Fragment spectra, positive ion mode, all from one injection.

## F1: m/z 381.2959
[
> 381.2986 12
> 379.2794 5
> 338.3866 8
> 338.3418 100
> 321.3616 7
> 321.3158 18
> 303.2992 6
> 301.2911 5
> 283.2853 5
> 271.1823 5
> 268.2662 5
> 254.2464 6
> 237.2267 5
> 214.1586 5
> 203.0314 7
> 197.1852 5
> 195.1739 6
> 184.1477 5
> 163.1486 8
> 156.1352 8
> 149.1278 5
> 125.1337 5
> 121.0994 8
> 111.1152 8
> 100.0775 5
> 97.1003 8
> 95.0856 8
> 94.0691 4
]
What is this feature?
Low-mass fragments fit 163.1486 C12H19+, 149.1278 C6H17N2O2+, 97.1003 C7H13+, 95.0856 C7H11+. No formula scored well. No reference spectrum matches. tR 8.0 min.

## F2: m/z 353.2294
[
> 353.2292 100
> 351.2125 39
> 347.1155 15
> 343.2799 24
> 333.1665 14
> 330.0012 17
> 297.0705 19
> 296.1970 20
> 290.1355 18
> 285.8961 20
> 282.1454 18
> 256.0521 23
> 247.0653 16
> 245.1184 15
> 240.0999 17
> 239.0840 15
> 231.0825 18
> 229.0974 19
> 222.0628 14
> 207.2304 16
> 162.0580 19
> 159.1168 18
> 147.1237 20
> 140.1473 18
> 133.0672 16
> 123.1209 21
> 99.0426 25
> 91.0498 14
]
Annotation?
Low-mass fragments fit 159.1168 C12H15+, 147.1237 C5H15N4O+. No formula scored well. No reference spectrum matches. tR 4.3 min.

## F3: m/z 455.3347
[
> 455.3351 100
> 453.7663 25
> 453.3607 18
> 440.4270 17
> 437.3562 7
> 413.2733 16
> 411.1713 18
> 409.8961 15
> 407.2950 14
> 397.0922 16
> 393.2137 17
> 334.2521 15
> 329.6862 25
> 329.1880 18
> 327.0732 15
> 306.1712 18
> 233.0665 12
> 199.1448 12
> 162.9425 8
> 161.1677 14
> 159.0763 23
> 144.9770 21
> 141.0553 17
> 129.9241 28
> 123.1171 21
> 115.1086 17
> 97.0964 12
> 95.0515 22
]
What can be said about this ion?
Low-mass fragments fit 141.0553 C7H9O3+, 123.1171 C9H15+. No formula scored well. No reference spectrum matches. tR 8.1 min.

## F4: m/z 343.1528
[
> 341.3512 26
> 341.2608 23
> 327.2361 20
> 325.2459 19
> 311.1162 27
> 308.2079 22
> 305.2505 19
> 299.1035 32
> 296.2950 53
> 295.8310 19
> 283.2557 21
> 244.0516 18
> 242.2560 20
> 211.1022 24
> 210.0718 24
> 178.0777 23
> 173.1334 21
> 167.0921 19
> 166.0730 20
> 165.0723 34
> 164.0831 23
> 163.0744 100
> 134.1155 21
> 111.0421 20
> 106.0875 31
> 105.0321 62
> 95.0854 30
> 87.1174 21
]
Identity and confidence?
Low-mass fragments fit 173.1334 C13H17+, 95.0854 C7H11+, 87.1174 C6H15+. No formula scored well. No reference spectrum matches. tR 6.0 min.

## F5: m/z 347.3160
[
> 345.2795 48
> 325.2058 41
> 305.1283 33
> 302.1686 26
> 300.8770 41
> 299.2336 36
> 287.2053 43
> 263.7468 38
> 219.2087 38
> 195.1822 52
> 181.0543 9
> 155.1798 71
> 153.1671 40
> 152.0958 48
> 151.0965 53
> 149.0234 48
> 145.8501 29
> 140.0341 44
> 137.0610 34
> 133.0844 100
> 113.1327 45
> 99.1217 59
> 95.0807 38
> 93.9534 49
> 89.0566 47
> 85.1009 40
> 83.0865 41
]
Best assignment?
Low-mass fragments fit 155.1798 C11H23+, 140.0341 C6H6NO3+, 113.1327 C8H17+, 85.1009 C6H13+, 83.0865 C6H11+. No formula scored well. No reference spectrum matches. tR 7.5 min.

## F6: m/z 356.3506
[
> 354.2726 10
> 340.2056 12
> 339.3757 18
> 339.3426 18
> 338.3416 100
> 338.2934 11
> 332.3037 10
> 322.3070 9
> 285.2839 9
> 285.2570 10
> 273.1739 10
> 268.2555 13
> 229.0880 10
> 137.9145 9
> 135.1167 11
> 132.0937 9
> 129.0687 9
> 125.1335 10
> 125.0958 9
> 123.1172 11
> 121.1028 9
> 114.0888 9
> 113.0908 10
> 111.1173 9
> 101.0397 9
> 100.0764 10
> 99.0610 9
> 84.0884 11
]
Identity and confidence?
Low-mass fragments fit 135.1167 C10H15+, 125.1335 C9H17+, 123.1172 C9H15+, 111.1173 C8H15+, 100.0764 C5H10NO+. No formula scored well. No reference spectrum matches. tR 7.2 min.

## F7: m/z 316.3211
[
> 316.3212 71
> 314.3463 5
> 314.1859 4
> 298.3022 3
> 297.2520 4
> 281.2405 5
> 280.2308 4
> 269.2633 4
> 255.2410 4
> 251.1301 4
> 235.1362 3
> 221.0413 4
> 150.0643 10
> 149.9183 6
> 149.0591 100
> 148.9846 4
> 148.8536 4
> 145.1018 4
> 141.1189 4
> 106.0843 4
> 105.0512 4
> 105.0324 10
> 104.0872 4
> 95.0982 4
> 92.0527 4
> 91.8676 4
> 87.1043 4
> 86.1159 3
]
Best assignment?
Tentative composition C19H42NO2+. A better scan would help confirm this. tR 5.5 min.

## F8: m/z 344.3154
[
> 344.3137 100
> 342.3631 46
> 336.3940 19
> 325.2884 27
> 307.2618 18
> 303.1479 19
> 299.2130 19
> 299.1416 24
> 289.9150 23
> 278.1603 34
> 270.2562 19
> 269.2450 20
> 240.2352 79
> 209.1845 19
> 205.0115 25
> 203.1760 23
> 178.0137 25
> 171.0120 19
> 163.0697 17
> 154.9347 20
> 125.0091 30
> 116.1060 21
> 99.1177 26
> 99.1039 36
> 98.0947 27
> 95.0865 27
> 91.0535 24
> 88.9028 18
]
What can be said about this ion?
Low-mass fragments fit 99.1177 C7H15+, 95.0865 C7H11+, 91.0535 C7H7+. Possible markers: 91.0535 (benzyl or tropylium). No formula scored well. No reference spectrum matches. tR 5.8 min.

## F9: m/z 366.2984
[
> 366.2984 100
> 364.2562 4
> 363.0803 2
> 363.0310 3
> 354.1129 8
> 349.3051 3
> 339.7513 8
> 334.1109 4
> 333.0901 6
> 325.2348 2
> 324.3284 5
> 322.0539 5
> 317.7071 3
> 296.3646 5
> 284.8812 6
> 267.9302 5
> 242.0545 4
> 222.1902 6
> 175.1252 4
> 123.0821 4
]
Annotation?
Ion formula C20H41NNaO3+; adduct and structure open. This ion alone may not settle the call. tR 6.6 min.

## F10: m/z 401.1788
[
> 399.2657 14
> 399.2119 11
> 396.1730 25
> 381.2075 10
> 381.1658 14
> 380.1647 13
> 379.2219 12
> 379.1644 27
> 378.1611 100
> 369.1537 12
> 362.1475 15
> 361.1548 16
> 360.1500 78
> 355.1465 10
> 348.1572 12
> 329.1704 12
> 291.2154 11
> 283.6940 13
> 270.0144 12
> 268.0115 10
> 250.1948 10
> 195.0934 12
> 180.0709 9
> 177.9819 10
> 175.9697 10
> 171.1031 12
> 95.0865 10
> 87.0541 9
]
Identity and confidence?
Low-mass fragments fit 95.0865 C7H11+, 87.0541 C3H7N2O+. No formula scored well. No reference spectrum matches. tR 5.0 min.

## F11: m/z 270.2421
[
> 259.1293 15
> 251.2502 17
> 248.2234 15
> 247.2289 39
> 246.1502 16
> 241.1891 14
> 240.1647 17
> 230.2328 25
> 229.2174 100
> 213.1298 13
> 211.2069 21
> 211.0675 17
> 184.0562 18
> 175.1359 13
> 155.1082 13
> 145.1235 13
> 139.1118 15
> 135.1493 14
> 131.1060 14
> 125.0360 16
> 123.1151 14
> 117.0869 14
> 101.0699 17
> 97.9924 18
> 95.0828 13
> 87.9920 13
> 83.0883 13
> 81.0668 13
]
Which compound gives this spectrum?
No formula scored well. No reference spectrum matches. tR 7.1 min.

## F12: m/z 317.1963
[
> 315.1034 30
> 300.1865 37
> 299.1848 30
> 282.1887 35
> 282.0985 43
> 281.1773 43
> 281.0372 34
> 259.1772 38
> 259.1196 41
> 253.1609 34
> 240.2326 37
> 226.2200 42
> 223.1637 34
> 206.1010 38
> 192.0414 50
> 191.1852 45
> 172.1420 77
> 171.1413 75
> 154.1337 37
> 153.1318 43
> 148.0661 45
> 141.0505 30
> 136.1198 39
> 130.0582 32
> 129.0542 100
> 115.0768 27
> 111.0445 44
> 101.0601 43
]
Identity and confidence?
Low-mass fragments fit 111.0445 C6H7O2+, 101.0601 C5H9O2+. No formula scored well. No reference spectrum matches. tR 4.7 min.

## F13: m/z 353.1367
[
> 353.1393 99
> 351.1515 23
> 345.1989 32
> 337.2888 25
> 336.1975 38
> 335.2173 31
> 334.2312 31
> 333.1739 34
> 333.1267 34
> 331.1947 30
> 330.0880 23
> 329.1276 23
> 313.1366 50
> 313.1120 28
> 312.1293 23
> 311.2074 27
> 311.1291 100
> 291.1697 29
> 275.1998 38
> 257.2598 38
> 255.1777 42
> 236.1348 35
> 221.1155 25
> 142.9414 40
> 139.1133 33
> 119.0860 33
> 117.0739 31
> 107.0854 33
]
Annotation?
Neutral losses: HF to 333.1267. Low-mass fragments fit 119.0860 C9H11+, 107.0854 C8H11+. No formula scored well. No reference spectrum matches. tR 5.4 min.

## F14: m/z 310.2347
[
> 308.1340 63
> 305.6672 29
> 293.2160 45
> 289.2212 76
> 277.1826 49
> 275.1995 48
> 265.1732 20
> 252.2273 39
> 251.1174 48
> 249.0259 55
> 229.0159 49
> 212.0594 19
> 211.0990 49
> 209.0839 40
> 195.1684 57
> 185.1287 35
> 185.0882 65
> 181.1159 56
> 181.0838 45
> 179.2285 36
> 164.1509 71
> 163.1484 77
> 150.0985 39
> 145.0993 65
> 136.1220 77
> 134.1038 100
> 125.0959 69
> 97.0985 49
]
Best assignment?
Neutral losses: C2H7N to 265.1732. No formula scored well. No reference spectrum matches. tR 5.1 min.

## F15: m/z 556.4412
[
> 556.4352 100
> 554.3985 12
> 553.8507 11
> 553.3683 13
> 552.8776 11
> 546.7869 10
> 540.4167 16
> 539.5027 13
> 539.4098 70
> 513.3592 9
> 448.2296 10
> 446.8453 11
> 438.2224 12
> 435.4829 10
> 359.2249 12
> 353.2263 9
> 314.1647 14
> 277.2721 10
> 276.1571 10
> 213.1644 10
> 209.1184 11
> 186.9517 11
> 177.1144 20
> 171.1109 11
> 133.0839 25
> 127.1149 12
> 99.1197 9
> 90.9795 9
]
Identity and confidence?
Tentative composition C35H58NO4+. tR 6.8 min.

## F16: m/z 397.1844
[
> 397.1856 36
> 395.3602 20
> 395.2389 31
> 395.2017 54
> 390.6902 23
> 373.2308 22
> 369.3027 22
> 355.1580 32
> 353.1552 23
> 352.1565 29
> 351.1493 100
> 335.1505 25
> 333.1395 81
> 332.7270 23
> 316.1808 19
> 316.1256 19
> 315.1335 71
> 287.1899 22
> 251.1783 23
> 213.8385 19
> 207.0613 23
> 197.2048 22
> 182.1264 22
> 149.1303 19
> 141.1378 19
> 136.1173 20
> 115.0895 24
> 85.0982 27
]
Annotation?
Low-mass fragments fit 141.1378 C8H17N2+. No formula scored well. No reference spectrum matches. tR 5.7 min.

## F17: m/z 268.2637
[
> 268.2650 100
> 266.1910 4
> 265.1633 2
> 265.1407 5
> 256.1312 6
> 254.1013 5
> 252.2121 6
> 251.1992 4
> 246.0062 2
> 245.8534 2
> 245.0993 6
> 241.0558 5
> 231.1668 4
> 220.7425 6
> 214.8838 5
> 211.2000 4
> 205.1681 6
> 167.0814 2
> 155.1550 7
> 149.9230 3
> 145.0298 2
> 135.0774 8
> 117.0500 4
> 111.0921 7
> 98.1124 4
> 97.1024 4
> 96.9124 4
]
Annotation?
No formula scored well. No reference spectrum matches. tR 5.3 min.

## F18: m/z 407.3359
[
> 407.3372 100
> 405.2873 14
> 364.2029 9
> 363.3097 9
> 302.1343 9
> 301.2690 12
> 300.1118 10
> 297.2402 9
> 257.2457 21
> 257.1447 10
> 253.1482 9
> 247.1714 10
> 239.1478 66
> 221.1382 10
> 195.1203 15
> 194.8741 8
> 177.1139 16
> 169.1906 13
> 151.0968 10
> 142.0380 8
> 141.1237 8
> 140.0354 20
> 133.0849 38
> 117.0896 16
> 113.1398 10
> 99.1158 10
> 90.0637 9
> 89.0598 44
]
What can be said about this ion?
Low-mass fragments fit 99.1158 C7H15+, 89.0598 C4H9O2+. Possible markers: 89.0598 (polyethylene glycol unit). No formula scored well. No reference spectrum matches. tR 6.7 min.

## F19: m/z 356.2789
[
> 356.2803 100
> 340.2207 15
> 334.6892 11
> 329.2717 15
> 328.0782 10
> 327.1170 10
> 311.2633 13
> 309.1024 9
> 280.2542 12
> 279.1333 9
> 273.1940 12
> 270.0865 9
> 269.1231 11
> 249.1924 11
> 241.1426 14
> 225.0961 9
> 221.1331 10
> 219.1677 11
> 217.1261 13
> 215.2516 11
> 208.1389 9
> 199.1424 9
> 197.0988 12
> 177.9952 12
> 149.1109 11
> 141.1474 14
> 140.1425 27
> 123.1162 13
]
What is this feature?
Low-mass fragments fit 140.1425 C9H18N+, 123.1162 C9H15+. No formula scored well. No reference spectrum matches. tR 4.3 min.

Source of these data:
Source: Homo sapiens
Instrument: maXis
Study design: Skin molecules were sampled by swabbing the hands of volunteers and their mobile phones to test whether traces of a person can be detected on objects. Runs cover several hand samples per volunteer plus one phone sample.
Extract: ethanol-water (1:1)
Material: hand skin swab
Method: C18 reverse phase, ESI positive, maXis
Clinical group: healthy
Title: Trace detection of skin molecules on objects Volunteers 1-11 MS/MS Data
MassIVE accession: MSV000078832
